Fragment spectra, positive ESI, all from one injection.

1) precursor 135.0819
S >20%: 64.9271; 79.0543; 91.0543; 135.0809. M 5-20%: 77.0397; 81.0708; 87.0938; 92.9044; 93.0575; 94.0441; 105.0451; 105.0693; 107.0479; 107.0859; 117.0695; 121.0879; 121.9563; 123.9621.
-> C9H11O+; most likely C9H10O as [M+H]+. No structure assigned. (p = 0.88). Retention 44.0 min.
Fragment ions: 79.0543 C6H7+ (loss of C3H4O); 81.0708 C6H9+ (loss of C3H2O); 91.0543 C7H7+ (loss of C2H4O); 105.0693 C8H9+ (loss of CH2O); 107.0859 C8H11+ (loss of CO); 117.0695 C9H9+ (loss of H2O); 135.0809 C9H11O+ precursor
Chance of each structure for C9H10O [M+H]+: 0.13 2-Phenylpropanal, CC(C=O)c1ccccc1; 0.13 4-Ethylbenzaldehyde, CCc1ccc(C=O)cc1; 0.74 other

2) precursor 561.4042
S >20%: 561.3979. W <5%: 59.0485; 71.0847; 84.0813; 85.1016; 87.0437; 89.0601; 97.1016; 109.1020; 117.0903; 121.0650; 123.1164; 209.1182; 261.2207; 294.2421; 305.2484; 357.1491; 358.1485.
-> Small ions: 123.1164 C9H15+, 121.0650 C8H9O+, 97.1016 C7H13+, 89.0601 C4H9O2+, 87.0437 C4H7O2+, 85.1016 C6H13+, 84.0813 C5H10N+. Retention 44.0 min.

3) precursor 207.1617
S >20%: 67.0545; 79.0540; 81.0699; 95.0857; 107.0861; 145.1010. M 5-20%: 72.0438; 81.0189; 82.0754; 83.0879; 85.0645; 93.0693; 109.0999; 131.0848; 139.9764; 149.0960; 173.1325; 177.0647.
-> Small ions: 149.0960 C10H13O+. Retention 44.0 min.

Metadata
MS platform: maXis
Preparation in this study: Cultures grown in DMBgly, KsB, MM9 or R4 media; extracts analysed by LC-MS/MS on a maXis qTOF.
Sample: medium: MM9; run type: medium control
Project: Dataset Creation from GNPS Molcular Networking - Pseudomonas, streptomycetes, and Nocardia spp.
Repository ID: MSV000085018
